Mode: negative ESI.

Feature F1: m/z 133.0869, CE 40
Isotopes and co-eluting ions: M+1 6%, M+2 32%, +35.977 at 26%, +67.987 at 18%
80.0150 = 0.511, 73.0296 = 1.000 <C3H5O2->, 71.0139 = 0.970 <C3H3O2->
What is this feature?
Ion C6H13O3-, likely [M-H]- of C6H14O3; structure open. Estimated probability 0.86. Retention time: 1477 s.
Possible structures for C6H14O3 [M-H]- (probability): 2-(2-Ethoxyethoxy)ethanol, CCOCCOCCO (14%) | none of these (86%)

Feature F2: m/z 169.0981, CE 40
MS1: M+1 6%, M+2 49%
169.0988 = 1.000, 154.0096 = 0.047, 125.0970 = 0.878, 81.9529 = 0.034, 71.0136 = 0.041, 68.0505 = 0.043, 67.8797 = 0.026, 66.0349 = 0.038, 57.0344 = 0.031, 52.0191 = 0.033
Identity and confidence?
The ion is C8H13N2O2-. Retention time: 1478 s.

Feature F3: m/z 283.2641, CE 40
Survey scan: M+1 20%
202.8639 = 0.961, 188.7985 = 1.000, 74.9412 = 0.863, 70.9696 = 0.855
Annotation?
The ion is C18H35O2-. Some main peaks are unassigned, so the spectrum may be mixed. Retention time: 1477 s.

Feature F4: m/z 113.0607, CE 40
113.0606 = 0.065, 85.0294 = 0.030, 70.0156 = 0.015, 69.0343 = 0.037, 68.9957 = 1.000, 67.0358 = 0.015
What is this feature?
Ion C6H9O2-, likely [M-H]- of C6H10O2; structure open. Some main peaks are unassigned, so the spectrum may be mixed. The spectrum may be mixed. Retention time: 1474 s.

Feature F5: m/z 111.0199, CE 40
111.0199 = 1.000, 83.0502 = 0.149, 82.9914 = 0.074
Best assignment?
The ion is C4H3N2O2-. This scan alone may not settle the call. The spectrum may be mixed. Retention time: 1475 s.

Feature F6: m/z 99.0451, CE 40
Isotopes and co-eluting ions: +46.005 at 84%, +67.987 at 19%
99.0451 = 1.000 <C5H7O2- (precursor)>, 76.8841 = 0.137, 57.0343 = 0.923 <C3H5O->
Annotation?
[M-H]- of C5H8O2, probably penta-1,4-diene-2,4-diol, C=C(O)CC(=C)O. This scan alone may not settle the call. Estimated probability 0.73. Retention time: 1477 s.
Possible structures for C5H8O2 [M-H]- (probability): penta-1,4-diene-2,4-diol, C=C(O)CC(=C)O (73%) | none of these (27%)

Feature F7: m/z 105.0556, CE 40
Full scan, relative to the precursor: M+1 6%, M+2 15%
78.9589 = 0.499, 64.0192 = 0.095, 61.0293 = 0.325 <C2H5O2->, 59.0137 = 1.000 <C2H3O2->
Identity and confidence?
[M-H]- of C4H10O3; a weak lead is Diethylene glycol, OCCOCCO or something close to it. Class: Organooxygen compounds. Estimated probability 0.51. Retention time: 1478 s.
Possible structures for C4H10O3 [M-H]- (probability): Diethylene glycol, OCCOCCO (46%) | none of these (54%)

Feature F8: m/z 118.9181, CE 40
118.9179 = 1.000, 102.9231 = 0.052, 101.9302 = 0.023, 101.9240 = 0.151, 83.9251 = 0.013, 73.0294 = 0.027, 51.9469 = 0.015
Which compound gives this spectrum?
Likely inorganic or metal-containing ion. Estimated probability 0.80. The spectrum may be mixed. Retention time: 1476 s.

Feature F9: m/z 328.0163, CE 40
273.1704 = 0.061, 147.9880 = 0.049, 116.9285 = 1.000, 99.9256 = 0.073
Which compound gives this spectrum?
Likely inorganic or metal-containing ion. Estimated probability 0.65. Retention time: 1474 s.

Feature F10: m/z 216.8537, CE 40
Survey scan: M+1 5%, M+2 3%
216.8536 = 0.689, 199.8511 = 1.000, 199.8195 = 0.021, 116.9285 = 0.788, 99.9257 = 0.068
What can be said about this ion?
Likely inorganic or metal-containing ion. Estimated probability 0.80. Retention time: 1475 s.

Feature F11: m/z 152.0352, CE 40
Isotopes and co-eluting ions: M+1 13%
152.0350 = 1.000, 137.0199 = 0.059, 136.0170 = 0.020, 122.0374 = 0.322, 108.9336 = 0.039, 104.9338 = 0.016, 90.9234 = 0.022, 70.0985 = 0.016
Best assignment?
Ion C7H6NO3-, likely [M-H]- of C7H7NO3; structure open. Retention time: 1475 s.

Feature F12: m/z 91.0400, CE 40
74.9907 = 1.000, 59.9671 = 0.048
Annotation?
Ion formula probably C3H7O3-. This scan alone may not settle the call. Some main peaks are unassigned, so the spectrum may be mixed. The spectrum may be mixed. Retention time: 1479 s.

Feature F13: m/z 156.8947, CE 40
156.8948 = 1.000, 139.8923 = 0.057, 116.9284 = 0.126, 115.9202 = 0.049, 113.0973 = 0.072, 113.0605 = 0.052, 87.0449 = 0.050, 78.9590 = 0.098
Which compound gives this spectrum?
Likely inorganic or metal-containing ion. Estimated probability 0.80. The spectrum may be mixed. Retention time: 1478 s.

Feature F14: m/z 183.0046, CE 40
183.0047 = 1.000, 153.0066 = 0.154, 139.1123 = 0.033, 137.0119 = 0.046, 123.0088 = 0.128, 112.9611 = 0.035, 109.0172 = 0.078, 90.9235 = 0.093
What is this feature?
Ion C6H3N2O5-, likely [M-H]- of C6H4N2O5; structure open. The spectrum may be mixed. Retention time: 1475 s.

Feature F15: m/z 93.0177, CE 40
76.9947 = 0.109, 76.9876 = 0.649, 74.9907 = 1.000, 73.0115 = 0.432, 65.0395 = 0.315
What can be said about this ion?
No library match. No formula scored well. Precursor loses HF to 73.0115. The spectrum may be mixed. Retention time: 1477 s.

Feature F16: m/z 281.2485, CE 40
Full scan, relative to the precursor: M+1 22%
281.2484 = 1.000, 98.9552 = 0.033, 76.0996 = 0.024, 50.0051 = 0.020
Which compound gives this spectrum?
Ion C18H33O2-, likely [M-H]- of C18H34O2; structure open. Retention time: 1477 s.

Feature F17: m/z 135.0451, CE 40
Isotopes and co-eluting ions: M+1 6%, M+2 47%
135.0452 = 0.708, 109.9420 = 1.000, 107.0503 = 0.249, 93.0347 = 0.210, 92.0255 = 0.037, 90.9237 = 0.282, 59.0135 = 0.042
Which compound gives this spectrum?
Ion C8H7O2-, likely [M-H]- of C8H8O2; structure open. Retention time: 1476 s.

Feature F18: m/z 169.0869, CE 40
154.0098 = 0.034, 125.0970 = 1.000 <C8H13O->, 97.0660 = 0.041 <C6H9O->, 81.9531 = 0.052, 71.0139 = 0.038, 66.0348 = 0.034, 57.0342 = 0.060 <C3H5O->, 54.9899 = 0.029
Identity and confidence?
Ion C9H13O3-, likely [M-H]- of C9H14O3; structure open. This scan alone may not settle the call. Estimated probability 0.90. The spectrum may be mixed. Retention time: 1478 s.
Possible structures for C9H14O3 [M-H]- (probability): CC(=O)C1CC(C(=O)O)C1(C)C (13%) | 2,2-dimethyl-4-oxocyclohexane-1-carboxylic acid, CC1(C)CC(=O)CCC1C(=O)O (7%) | 3,3-dimethyl-4-oxocyclohexane-1-carboxylic acid, CC1(C)CC(C(=O)O)CCC1=O (4%) | 2,2-dimethyl-5-oxocyclohexane-1-carboxylic acid, CC1(C)CCC(=O)CC1C(=O)O (4%) | 1-methyl-2-oxabicyclo[2.2.2]octane-3-carboxylic acid, CC12CCC(CC1)C(C(=O)O)O2 (3%) | none of these (69%)

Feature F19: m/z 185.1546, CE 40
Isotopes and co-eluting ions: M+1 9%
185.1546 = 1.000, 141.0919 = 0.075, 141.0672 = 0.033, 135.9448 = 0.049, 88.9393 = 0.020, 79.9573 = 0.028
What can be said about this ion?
Ion C11H21O2-, likely [M-H]- of C11H22O2; structure open. Retention time: 1477 s.

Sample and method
Mass spectrometer: Thermo Q Exactive HF-X Orbitrap
Preparation in this study: Tissue (10 mg) extracted in 80% methanol with heavy-labelled internal standards; HILIC ZIC-pHILIC pH 9; Q Exactive HF-X, positive/negative polarity switching, full MS; pooled QC injected regularly.
Study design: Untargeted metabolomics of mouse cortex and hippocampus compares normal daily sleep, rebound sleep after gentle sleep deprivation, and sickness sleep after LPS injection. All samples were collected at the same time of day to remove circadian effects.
Sample metadata: run type: pooled QC; method: data-dependent MS/MS, negative mode; material: Brain; chromatography: HILIC; SeQuant ZIC- pHILIC (150 x 2.1mm,5um)
Study: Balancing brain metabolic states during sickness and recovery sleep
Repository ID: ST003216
